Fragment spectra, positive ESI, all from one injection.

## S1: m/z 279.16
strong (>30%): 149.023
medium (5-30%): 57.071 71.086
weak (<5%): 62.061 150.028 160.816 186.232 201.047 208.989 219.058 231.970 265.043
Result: Low-mass fragments fit 71.086 C5H11+, 57.071 C4H9+. Retention time: 0.1 min.

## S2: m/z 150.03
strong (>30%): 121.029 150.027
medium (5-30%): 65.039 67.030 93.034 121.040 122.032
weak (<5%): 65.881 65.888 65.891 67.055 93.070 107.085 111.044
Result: Low-mass fragments fit 93.034 C6H5O+, 67.030 C3H3N2+. Retention time: 0.2 min.

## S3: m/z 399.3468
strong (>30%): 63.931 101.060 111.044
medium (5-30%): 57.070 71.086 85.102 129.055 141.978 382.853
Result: Low-mass fragments fit 129.055 C6H9O3+, 111.044 C6H7O2+, 101.060 C5H9O2+, 85.102 C6H13+, 71.086 C5H11+, 57.070 C4H9+. Retention time: 0.2 min.

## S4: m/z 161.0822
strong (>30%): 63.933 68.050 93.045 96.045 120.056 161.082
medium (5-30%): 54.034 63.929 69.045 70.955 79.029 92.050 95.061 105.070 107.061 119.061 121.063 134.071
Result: Low-mass fragments fit 134.071 C7H8N3+, 120.056 C6H6N3+, 119.061 C7H7N2+, 107.061 C6H7N2+, 105.070 C8H9+, 96.045 C5H6NO+, 93.045 C5H5N2+, 92.050 C6H6N+, 79.029 C4H3N2+, 69.045 C3H5N2+, 54.034 C3H4N+. Retention time: 0.4 min.

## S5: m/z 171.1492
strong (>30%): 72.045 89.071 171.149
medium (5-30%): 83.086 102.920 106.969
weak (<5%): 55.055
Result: Low-mass fragments fit 89.071 C3H9N2O+, 83.086 C6H11+, 72.045 C3H6NO+. Retention time: 0.5 min.

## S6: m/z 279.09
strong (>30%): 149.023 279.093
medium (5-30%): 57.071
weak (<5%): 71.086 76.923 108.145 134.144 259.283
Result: No confident match or formula. Retention time: 0.7 min.

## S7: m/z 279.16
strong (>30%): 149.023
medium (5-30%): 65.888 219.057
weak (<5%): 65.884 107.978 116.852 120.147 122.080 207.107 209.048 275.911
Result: No annotation. Retention time: 0.7 min.

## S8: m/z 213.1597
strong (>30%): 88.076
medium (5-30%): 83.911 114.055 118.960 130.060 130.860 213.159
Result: Low-mass fragments fit 114.055 C5H8NO2+, 88.076 C4H10NO+. Retention time: 0.7 min.

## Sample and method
Species: Euphorbiaceae
MS platform: Q-Exactive Plus
Preparation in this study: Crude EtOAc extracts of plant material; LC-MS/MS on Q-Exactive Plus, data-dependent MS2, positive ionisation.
Extract: ethyl acetate
Material: plant crude extract
Setting: New Caledonia
Method: Q-Exactive Plus, ddMS2, positive mode
Dataset: New Caledonian Euphorbiaceae part2
Accession: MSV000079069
